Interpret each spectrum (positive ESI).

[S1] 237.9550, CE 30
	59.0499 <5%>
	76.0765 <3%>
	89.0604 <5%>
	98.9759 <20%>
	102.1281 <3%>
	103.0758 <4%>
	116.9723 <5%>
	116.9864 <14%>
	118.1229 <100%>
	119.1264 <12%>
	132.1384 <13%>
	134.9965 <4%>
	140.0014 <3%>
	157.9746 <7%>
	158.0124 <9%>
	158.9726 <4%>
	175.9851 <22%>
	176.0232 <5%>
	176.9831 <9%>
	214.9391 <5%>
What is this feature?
Unknown. The spectrum may be mixed. RT 181 s.

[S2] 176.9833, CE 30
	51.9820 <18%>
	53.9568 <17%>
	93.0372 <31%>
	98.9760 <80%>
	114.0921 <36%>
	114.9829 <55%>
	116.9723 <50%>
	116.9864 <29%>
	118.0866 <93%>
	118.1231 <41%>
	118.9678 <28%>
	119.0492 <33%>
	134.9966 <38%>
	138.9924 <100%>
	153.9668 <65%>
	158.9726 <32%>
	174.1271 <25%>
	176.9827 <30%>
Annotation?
Precursor loses H2O to 158.9726. The spectrum may be mixed. RT 181 s.

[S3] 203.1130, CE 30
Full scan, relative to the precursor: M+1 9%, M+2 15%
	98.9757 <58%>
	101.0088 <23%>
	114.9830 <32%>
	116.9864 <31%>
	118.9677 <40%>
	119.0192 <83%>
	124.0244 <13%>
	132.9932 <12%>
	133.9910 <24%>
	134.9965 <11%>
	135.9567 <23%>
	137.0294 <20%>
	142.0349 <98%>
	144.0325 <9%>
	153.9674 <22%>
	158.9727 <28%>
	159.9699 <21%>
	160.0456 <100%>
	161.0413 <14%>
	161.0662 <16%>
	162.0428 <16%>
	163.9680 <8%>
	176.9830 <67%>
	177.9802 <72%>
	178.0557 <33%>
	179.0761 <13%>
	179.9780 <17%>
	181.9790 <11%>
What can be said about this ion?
Precursor loses C3H6 to 161.0662. RT 183 s.

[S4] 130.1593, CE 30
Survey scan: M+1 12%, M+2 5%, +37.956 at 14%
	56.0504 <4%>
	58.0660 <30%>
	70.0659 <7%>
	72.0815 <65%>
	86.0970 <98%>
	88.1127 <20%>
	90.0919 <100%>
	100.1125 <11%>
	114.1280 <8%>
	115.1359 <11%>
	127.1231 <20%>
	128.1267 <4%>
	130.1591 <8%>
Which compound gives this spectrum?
Ion formula C8H20N+; adduct and structure open. Likely class: Organonitrogen compounds. RT 185 s.
Structure candidates for C8H20N [M]+, most likely first: diethyl-methyl-propylazanium, CCC[N+](C)(CC)CC (0.06) | Tetraethylammonium, CC[N+](CC)(CC)CC (0.04) | something else (0.90)
Peak formulas, by exact mass: m/z 58.0660 C3H8N+ (C5H12 lost) | m/z 72.0815 C4H10N+ (C4H10 lost) | m/z 86.0970 C5H12N+ (C3H8 lost) | m/z 88.1127 C5H14N+ (C3H6 lost) | m/z 100.1125 C6H14N+ (C2H6 lost) | m/z 114.1280 C7H16N+ (CH4 lost) | m/z 130.1591 C8H20N+ precursor

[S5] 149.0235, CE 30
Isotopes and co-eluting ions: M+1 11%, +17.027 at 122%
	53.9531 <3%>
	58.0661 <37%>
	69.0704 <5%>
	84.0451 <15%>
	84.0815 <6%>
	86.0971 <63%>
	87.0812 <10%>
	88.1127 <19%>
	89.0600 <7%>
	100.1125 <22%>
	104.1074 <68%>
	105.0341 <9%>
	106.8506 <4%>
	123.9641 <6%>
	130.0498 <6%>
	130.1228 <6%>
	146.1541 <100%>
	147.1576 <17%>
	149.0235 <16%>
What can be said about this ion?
By mass alone: 84.0451 C4H6NO+. RT 186 s.

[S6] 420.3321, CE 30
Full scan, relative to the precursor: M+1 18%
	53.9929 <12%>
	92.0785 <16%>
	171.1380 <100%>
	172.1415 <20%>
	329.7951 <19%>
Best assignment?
Tentatively Triethylene glycol bis(2-ethylhexanoate), CCCCC(CC)C(=O)OCCOCCOCCOC(=O)C(CC)CCCC or a related isomer (C22H42O6, [M+NH4]+). RT 188 s.
Structure candidates for C22H42O6 [M+NH4]+, most likely first: Triethylene glycol bis(2-ethylhexanoate), CCCCC(CC)C(=O)OCCOCCOCCOC(=O)C(CC)CCCC (0.28) | something else (0.72)
Peak formulas, by exact mass: m/z 171.1380 C10H19O2+

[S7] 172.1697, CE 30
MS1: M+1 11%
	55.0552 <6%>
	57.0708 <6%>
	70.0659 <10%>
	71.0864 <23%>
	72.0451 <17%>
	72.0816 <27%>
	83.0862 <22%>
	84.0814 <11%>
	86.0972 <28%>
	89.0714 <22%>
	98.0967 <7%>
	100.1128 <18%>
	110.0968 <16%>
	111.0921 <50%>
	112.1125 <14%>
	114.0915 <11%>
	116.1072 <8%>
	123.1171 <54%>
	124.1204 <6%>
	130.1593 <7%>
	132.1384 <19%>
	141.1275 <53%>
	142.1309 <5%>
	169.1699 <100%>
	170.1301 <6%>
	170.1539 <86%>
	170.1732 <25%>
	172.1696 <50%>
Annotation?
C10H22NO+; most likely C10H21NO as [M+H]+. No structure assigned. RT 190 s.
Peak formulas, by exact mass: m/z 55.0552 C4H7+ | m/z 57.0708 C4H9+ | m/z 70.0659 C4H8N+ | m/z 71.0864 C5H11+ | m/z 72.0451 C3H6NO+ | m/z 72.0816 C4H10N+ | m/z 83.0862 C6H11+ (C4H11NO lost) | m/z 84.0814 C5H10N+ (C5H12O lost) | m/z 86.0972 C5H12N+ (C5H10O lost) | m/z 98.0967 C6H12N+ (C4H10O lost) | m/z 100.1128 C6H14N+ (C4H8O lost) | m/z 110.0968 C7H12N+ (C3H10O lost) | m/z 112.1125 C7H14N+ (C3H8O lost) | m/z 114.0915 C6H12NO+ (C4H10 lost) | m/z 116.1072 C6H14NO+ (C4H8 lost) | m/z 123.1171 C9H15+ (CH7NO lost) | m/z 130.1593 C8H20N+ (C2H2O lost) | m/z 132.1384 C7H18NO+ (C3H4 lost) | m/z 141.1275 C9H17O+ (CH5N lost) | m/z 172.1696 C10H22NO+ precursor

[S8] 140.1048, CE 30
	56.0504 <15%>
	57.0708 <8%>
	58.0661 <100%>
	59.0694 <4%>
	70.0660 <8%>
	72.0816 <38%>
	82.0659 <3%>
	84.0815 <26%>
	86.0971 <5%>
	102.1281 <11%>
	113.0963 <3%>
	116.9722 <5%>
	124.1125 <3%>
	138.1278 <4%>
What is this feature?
Ion formula probably C6H15NNaO+. The spectrum may be mixed. RT 190 s.
Structure candidates for C6H15NO [M+Na]+, most likely first: N,N-Diethylethanolamine, CCN(CC)CCO (0.15) | something else (0.85)
Peak formulas, by exact mass: m/z 56.0504 C3H6N+ (C3H9NaO lost) | m/z 57.0708 C4H9+ (C2H6NNaO lost) | m/z 58.0661 C3H8N+ (C3H7NaO lost) | m/z 70.0660 C4H8N+ (C2H7NaO lost) | m/z 72.0816 C4H10N+ (C2H5NaO lost) | m/z 84.0815 C5H10N+ (CH5NaO lost) | m/z 86.0971 C5H12N+ (CH3NaO lost)

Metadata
Organism or sample type: Homo sapiens
MS platform: Thermo Q Exactive Orbitrap
Strain: THP1
Genotype: IFITM3 overexpression
Material: cultured cells
Sample: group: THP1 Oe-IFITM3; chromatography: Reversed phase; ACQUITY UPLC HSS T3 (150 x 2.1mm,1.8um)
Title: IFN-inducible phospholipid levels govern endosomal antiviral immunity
